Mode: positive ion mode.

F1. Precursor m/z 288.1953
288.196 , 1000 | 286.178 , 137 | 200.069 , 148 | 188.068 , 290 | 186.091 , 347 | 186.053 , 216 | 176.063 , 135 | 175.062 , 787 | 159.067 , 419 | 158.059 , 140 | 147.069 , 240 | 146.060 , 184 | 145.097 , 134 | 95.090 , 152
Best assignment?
Ion formula C18H26NO2+; adduct and structure open. Retention 6.5 min.

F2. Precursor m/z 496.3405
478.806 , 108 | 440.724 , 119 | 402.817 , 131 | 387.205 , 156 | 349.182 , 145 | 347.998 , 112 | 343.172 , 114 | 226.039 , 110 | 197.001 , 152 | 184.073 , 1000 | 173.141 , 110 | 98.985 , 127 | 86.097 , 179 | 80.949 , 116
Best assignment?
Ion formula probably C24H51NO7P+. Confidence 0.84. Retention 6.7 min.
Peaks:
184.073 C5H15NO4P+
98.985 H4O4P+
86.097 C5H12N+

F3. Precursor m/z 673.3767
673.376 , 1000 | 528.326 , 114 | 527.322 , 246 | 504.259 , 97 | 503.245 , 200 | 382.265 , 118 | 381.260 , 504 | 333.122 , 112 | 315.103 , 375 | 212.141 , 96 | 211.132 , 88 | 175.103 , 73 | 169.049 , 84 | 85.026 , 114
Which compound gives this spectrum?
Mass differences fit C6H10O4 to 527.322. No confident formula. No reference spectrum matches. Retention 7.0 min.

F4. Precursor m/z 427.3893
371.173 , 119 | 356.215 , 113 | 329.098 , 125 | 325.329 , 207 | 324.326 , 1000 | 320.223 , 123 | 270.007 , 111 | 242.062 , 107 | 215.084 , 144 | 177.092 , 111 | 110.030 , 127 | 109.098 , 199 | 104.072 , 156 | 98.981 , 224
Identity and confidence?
Ion formula probably C25H51N2O3+. Retention 7.2 min.

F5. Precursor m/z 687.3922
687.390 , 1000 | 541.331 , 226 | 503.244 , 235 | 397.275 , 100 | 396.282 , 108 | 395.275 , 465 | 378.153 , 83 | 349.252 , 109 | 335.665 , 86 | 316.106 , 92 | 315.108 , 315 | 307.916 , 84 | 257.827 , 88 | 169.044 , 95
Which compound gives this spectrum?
Ion formula probably C33H60NaO13+. Confidence 0.62. Retention 7.3 min.
Peaks:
687.390 C33H60NaO13+ precursor
541.331 C27H50NaO9+
395.275 C21H40NaO5+
378.153 C16H26O10+•
315.108 C14H19O8+

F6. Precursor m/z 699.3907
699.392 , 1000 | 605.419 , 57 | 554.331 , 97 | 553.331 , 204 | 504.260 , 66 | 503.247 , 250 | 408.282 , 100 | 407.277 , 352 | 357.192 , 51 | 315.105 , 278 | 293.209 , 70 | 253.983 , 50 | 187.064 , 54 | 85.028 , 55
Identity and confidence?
C34H60NaO13+; most likely C34H60O13 as [M+Na]+. No structure assigned. Likely class: Fatty Acyls. A better scan would help confirm this. Confidence 0.92. Retention 7.4 min.
Peaks:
699.392 C34H60NaO13+ precursor
553.331 C28H50NaO9+
357.192 C18H29O7+
85.028 C4H5O2+
Possible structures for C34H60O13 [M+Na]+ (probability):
CCCCCCCC=CC(CC(=O)O)OC(=O)CC(CCCCCCC)OC1OC(C)C(O)C(O)C1OC1OC(C)C(O)C(O)C1O (in silico), p=0.11
not listed, p=0.89

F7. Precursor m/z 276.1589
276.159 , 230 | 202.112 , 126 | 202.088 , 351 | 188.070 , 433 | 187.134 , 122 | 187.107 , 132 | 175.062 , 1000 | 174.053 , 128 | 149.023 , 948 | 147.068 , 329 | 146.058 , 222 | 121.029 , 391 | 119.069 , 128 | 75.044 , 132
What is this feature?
C16H22NO3+; most likely C16H21NO3 as [M+H]+. No structure assigned. Confidence 0.84. Retention 7.4 min.
Peaks:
276.159 C16H22NO3+ precursor
188.070 C11H10NO2+
187.134 C13H17N+•
175.062 C10H9NO2+•
149.023 C8H5O3+
147.068 C9H9NO+•
121.029 C7H5O2+
119.069 C5H11O3+
75.044 C3H7O2+
Possible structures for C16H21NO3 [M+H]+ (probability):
3-hydroxy-2-(7-hydroxyheptyl)-1H-quinolin-4-one, OCCCCCCCc1nc2ccccc2c(O)c1O (in silico), p=0.11
Methylenedioxypyrovalerone, CCCC(C(=O)c1ccc2c(c1)OCO2)N1CCCC1, p=0.03
not listed, p=0.86

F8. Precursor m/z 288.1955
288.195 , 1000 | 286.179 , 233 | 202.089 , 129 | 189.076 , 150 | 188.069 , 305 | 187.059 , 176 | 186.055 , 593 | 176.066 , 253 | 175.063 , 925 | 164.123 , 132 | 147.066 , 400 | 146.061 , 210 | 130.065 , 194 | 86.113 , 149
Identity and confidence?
Ion formula C18H26NO2+; adduct and structure open. Retention 7.8 min.

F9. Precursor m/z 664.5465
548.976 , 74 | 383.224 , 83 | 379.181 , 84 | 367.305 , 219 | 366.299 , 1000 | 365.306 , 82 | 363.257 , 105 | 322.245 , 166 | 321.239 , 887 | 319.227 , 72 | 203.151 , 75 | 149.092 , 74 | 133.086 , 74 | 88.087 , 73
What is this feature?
Ion formula probably C40H74NO6+. A better scan would help confirm this. Confidence 0.80. Retention 7.8 min.
Peaks:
366.299 C22H40NO3+
365.306 C23H41O3+
363.257 C25H33NO+•
319.227 C20H31O3+

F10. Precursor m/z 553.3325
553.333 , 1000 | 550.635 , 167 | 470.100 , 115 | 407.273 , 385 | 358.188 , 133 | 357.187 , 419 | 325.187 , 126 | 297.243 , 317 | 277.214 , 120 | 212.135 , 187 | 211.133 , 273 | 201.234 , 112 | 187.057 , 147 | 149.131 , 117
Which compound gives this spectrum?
C28H50NaO9+; most likely C28H50O9 as [M+Na]+. No structure assigned. A better scan would help confirm this. Confidence 0.89. Retention 7.9 min.
Peaks:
553.333 C28H50NaO9+ precursor
407.273 C22H40NaO5+
357.187 C16H30NaO7+
325.187 C14H29O8+
297.243 C18H33O3+
211.133 C12H19O3+
187.057 C6H12NaO5+
149.131 C11H17+
Possible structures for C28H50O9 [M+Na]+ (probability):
CCCCCCC=CCC(CC(=O)OC(CCCCCCC)CC(=O)O)OC1OC(C)C(O)C(O)C1O, p=0.09
CCCCCCCC=CC(CC(=O)O)OC(=O)CC(CCCCCCC)OC1OC(C)C(O)C(O)C1O (in silico), p=0.09
not listed, p=0.82

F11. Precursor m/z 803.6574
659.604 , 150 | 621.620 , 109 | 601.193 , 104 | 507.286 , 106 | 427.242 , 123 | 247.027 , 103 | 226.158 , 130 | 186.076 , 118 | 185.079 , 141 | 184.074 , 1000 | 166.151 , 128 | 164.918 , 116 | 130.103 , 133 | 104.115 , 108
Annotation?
Ion formula probably C45H92N2O7P+. A better scan would help confirm this. Retention 8.1 min.

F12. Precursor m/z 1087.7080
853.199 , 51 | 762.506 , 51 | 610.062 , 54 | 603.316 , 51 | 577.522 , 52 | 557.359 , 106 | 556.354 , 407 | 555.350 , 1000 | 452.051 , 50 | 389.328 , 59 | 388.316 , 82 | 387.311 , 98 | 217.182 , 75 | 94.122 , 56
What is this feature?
Ion formula probably C56H104NaO18+. A better scan would help confirm this. Much of the strong signal is not assigned to this ion. Retention 8.3 min.

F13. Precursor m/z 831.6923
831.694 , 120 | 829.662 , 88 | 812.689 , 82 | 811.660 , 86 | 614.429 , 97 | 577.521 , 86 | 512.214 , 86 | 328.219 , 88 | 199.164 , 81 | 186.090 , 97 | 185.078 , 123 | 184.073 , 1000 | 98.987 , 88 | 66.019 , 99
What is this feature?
Ion formula probably C47H96N2O7P+. Retention 8.3 min.
Peaks:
831.694 C47H96N2O7P+ precursor
577.521 C37H69O4+
186.090 C12H12NO+
184.073 C5H15NO4P+

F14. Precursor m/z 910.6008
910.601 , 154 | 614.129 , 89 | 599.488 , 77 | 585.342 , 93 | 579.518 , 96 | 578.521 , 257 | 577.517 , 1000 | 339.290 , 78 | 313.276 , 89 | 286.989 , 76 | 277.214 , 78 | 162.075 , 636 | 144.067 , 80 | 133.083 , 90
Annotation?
Ion formula probably C46H89NO14P+. Confidence 0.58. Retention 8.4 min.
Peaks:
910.601 C46H89NO14P+ precursor
599.488 C35H67O7+
585.342 C27H54O11P+
577.517 C37H69O4+
339.290 C21H39O3+
277.214 C18H29O2+
162.075 C6H12NO4+
Possible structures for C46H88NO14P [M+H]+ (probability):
CCCCCCC=CCCCCCCCCCC(=O)OCC(COP(=O)(O)OCC(CO)OC1OC(CO)C(O)C(O)C1N)OC(=O)CCCCCCCCCCCCCCC, p=0.19
not listed, p=0.81

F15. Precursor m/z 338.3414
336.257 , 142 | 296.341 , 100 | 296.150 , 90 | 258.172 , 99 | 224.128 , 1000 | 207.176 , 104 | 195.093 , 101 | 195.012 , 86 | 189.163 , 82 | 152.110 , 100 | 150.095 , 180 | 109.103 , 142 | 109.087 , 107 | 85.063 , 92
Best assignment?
No confident formula. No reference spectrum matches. Retention 8.5 min.

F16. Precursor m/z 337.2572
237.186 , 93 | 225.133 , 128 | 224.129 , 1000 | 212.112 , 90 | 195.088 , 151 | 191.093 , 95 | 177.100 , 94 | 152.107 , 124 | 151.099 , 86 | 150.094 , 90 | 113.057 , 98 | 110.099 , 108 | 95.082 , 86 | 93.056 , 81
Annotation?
Ion formula probably C20H34NO3+. The selected precursor is its M+1 isotope peak. Confidence 0.56. Retention 8.6 min.

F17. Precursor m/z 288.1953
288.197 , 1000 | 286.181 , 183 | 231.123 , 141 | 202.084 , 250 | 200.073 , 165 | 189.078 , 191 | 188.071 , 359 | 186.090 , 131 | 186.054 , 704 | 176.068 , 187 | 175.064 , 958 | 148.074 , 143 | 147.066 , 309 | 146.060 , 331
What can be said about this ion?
Ion formula C18H26NO2+; adduct and structure open. Retention 8.6 min.

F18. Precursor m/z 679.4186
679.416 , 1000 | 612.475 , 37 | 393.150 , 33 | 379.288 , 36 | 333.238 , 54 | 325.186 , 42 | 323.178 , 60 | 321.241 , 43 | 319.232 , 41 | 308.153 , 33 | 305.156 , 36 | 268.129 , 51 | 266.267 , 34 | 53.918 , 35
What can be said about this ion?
Ion formula probably C39H60NaO8+. This ion alone may not settle the call. Retention 8.7 min.

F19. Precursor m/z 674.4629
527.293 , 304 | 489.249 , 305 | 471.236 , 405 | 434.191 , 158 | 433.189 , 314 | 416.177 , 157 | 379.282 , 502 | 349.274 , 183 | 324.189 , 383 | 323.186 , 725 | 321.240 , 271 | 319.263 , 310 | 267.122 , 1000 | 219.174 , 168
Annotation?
Likely CC(C)(C)c1cc(CCC(=O)OCC(CO)(CO)COC(=O)CCc2cc(C(C)(C)C)c(O)c(C(C)(C)C)c2)cc(C(C)(C)C)c1O (C39H60O8, [M+NH4]+). A better scan would help confirm this. Confidence 0.73. Retention 8.7 min.
Peaks:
489.249 C27H37O8+
434.191 C23H30O8+•
379.282 C23H39O4+
349.274 C22H37O3+
324.189 C25H24+•
323.186 C18H27O5+
321.240 C20H33O3+
319.263 C21H35O2+
267.122 C14H19O5+
219.174 C15H23O+ (*Cc1cc(C(C)(C)C)c(O)c(C(C)(C)C)c1)
Possible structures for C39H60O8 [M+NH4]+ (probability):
CC(C)(C)c1cc(CCC(=O)OCC(CO)(CO)COC(=O)CCc2cc(C(C)(C)C)c(O)c(C(C)(C)C)c2)cc(C(C)(C)C)c1O, p=0.73
not listed, p=0.27

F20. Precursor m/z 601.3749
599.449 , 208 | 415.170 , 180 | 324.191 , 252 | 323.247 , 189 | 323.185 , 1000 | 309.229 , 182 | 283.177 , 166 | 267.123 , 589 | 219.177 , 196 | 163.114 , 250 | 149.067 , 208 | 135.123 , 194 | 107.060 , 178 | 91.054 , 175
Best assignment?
Small ions: 107.060 C6H7N2+, 91.054 C7H7+. No confident formula. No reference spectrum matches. Retention 8.7 min.

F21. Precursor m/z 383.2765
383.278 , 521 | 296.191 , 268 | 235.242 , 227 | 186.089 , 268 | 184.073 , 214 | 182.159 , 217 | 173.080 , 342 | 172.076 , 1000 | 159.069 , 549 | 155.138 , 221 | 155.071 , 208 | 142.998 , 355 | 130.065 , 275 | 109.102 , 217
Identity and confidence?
Small ions: 142.998 C5H3O5+, 130.065 C9H8N+, 109.102 C8H13+. No confident formula. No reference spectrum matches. Retention 8.8 min.

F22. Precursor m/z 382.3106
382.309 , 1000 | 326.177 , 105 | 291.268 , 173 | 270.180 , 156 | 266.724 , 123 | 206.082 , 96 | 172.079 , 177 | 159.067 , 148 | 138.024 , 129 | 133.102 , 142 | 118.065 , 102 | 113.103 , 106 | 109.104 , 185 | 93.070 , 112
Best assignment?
Ion formula C26H40NO+; adduct and structure open. A better scan would help confirm this. Retention 8.9 min.

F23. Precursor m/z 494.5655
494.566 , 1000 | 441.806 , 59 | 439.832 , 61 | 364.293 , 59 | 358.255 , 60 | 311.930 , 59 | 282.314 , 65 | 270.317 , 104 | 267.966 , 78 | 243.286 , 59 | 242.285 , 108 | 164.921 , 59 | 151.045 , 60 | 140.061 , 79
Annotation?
Ion formula probably C34H72N+. Retention 8.9 min.

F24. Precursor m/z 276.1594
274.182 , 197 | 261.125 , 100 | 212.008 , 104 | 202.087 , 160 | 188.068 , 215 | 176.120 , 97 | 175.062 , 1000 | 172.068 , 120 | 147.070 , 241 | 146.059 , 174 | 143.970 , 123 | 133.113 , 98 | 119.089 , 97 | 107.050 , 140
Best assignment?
C16H22NO3+; most likely C16H21NO3 as [M+H]+. No structure assigned. Confidence 0.83. Retention 9.0 min.
Peaks:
202.087 C12H12NO2+
175.062 C10H9NO2+•
146.059 C9H8NO+
107.050 C7H7O+

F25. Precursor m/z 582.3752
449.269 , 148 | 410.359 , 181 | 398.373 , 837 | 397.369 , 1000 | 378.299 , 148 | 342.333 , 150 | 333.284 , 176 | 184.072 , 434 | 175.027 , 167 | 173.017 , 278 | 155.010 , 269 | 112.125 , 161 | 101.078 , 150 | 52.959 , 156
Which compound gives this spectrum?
Tentatively the lipid PS O-22:0 (C28H56NO9P, [M+H]+). A better scan would help confirm this. Confidence 0.54. Retention 9.2 min.
Peaks:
449.269 C25H40NO4P+•
410.359 C25H48NO3+
397.369 C25H49O3+
184.072 C5H15NO4P+
175.027 C9H5NO3+•
155.010 C3H8O5P+

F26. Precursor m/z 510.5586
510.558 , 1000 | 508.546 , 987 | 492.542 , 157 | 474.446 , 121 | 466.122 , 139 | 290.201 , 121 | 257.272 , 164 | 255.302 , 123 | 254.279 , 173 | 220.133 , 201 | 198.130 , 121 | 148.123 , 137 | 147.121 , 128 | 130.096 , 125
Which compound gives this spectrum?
Ion formula probably C34H72NO+. A better scan would help confirm this. Retention 9.2 min.

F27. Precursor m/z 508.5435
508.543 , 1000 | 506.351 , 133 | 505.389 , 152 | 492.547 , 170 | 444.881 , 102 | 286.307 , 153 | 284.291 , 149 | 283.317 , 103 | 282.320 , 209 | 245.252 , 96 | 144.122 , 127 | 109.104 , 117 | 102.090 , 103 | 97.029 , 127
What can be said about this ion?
Ion formula probably C34H70NO+. A better scan would help confirm this. Much of the strong signal is not assigned to this ion. Retention 9.3 min.

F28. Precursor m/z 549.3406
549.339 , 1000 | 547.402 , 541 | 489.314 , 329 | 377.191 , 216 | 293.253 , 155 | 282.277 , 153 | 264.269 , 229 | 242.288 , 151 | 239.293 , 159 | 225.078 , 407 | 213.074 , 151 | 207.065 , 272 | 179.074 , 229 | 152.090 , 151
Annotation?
Ion formula probably C29H50NaO8+. A better scan would help confirm this. Much of the strong signal is not assigned to this ion. Retention 9.6 min.

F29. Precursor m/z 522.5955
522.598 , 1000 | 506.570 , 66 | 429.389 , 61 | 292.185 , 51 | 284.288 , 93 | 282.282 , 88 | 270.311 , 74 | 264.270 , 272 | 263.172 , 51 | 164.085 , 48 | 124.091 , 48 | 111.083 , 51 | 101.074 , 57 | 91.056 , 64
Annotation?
Ion formula probably C36H76N+. A better scan would help confirm this. Retention 9.6 min.

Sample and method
Organism or sample type: Pseudomonas aeruginosa
Mass spectrometer: maXis
Study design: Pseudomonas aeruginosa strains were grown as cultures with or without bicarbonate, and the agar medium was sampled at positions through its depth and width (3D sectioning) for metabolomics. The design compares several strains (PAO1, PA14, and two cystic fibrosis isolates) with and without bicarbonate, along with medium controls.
Sample metadata: strain: PA14; treatment: bicarbonate
Title: Bicarbonate and Pseudomonas 3D
